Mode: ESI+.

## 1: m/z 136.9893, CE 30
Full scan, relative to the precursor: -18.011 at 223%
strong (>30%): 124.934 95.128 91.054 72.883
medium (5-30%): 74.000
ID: Reads as iron adduct ion (FeC2H9O3+). A better scan would help confirm this. Retention 8.6 min.

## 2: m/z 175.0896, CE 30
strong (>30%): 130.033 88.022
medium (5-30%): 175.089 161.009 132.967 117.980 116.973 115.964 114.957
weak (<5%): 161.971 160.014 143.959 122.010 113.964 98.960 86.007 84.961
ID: Likely formula C7H14N2OS ([M+H]+, ion C7H15N2OS+). Retention 8.6 min.
Structure candidates for C7H14N2OS [M+H]+, most likely first: N,N-dimethylmorpholine-4-carbothioamide, CN(C)C(=S)N1CCOCC1 0.37; other 0.63
Assigned peaks: 88.022 C3H6NS+; 130.033 C5H8NOS+; 175.089 precursor

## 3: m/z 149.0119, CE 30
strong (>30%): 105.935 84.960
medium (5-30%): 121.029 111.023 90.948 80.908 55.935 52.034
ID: Reads as inorganic or metal-containing ion. Retention 8.6 min.

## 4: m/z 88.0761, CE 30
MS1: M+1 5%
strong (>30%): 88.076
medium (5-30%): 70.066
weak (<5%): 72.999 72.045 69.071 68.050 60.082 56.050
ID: Composition C4H10NO+; not identified further. Retention 8.5 min.
Structure candidates, most likely first: Diethanolamine, OCCNCCO as [M+H-H2O]+ 0.28; 1,2-dimethylaziridin-2-ol, CN1CC1(C)O as [M+H]+ 0.05; 2-(1-Aziridinyl)ethanol, OCCN1CC1 as [M+H]+ 0.04; other 0.63
Assigned peaks: 56.050 C3H6N+; 70.066 C4H8N+; 88.076 precursor

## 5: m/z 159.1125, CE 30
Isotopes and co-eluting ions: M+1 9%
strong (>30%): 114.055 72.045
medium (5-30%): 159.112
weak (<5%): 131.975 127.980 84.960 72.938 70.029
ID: [M+H]+ of C7H14N2O2; best candidate, uncertain: N,N-dimethylmorpholine-4-carboxamide, CN(C)C(=O)N1CCOCC1. Retention 8.6 min.
Structure candidates for C7H14N2O2 [M+H]+, most likely first: N,N-dimethylmorpholine-4-carboxamide, CN(C)C(=O)N1CCOCC1 0.55; other 0.45
Assigned peaks: 72.045 C3H6NO+; 114.055 C5H8NO2+; 159.112 precursor

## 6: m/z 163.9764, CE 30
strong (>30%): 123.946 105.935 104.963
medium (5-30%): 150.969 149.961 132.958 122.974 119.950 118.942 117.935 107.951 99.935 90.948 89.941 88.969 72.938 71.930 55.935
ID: Reads as inorganic or metal-containing ion. Retention 8.6 min.

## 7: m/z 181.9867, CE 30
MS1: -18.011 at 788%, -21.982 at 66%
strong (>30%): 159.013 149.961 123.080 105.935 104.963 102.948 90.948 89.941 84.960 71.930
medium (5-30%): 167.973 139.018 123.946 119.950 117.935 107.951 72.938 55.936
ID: Reads as inorganic or metal-containing ion. Retention 8.6 min.

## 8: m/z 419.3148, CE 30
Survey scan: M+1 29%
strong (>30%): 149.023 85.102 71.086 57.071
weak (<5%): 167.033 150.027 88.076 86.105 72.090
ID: Likely formula C26H42O4 ([M+H]+, ion C26H43O4+). This spectrum alone may not be enough to confirm it. Retention 8.7 min.
Assigned peaks: 57.071 C4H9+; 71.086 C5H11+; 85.102 C6H13+; 149.023 C8H5O3+

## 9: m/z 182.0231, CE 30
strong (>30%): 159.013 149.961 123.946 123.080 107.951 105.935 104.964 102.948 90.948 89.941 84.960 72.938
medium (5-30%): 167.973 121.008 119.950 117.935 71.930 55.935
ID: Reads as inorganic or metal-containing ion. Retention 8.6 min.

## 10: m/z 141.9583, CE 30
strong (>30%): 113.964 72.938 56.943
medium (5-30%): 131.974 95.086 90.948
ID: Reads as inorganic or metal-containing ion. Retention 8.6 min.

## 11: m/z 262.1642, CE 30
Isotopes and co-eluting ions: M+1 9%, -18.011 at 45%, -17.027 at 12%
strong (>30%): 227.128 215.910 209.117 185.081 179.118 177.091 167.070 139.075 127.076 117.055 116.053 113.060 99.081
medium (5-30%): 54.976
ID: Likely formula C12H20O5 ([M+NH4]+, ion C12H24NO5+). Retention 8.6 min.
Assigned peaks: 99.081 C6H11O+; 113.060 C6H9O2+; 117.055 C5H9O3+; 127.076 C7H11O2+; 139.075 C8H11O2+; 167.070 C9H11O3+; 177.091 C11H13O2+; 185.081 C9H13O4+; 209.117 C12H17O3+; 227.128 C12H19O4+

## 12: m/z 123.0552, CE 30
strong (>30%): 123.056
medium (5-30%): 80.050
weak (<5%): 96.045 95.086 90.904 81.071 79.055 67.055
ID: Likely Nicotinamide, NC(=O)c1cccnc1 (C6H6N2O, [M+H]+). Likely class: Pyridines and derivatives. Retention 8.5 min.
Structure candidates for C6H6N2O [M+H]+, most likely first: Nicotinamide, NC(=O)c1cccnc1 0.88; Isonicotinamide, NC(=O)c1ccncc1 0.06; other 0.06
Assigned peaks: 67.055 C5H7+; 80.050 C5H6N+; 96.045 C5H6NO+; 123.056 precursor

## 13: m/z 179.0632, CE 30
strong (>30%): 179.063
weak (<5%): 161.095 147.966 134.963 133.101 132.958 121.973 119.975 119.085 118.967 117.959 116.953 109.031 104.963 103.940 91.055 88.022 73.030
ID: Reads as inorganic or metal-containing ion. A better scan would help confirm this. Retention 8.5 min.

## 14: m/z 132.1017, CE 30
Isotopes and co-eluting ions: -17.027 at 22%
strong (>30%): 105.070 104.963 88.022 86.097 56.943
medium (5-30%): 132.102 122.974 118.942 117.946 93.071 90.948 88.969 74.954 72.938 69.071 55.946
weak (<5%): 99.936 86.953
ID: Composition C6H14NO2+; not identified further. Much of the strong signal is not assigned to this ion. Retention 8.6 min.

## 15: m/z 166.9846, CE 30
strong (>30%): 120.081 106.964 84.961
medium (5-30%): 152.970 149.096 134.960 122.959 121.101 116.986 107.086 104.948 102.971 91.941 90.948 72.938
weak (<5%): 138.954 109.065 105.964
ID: Reads as inorganic or metal-containing ion. Retention 8.6 min.

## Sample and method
Species: Homo sapiens
Acquired on: Agilent 6545 QTOF
Sample: genotype: KDM2B knockdown (shKDM2B); strain: MDA-MB-231; material: breast cancer cells; extract: 80% methanol; chromatography: Reversed phase; Agilent InfityLab Poroshell 120 SB-C18 (100 x 2.1mm, 2.7um)
Project: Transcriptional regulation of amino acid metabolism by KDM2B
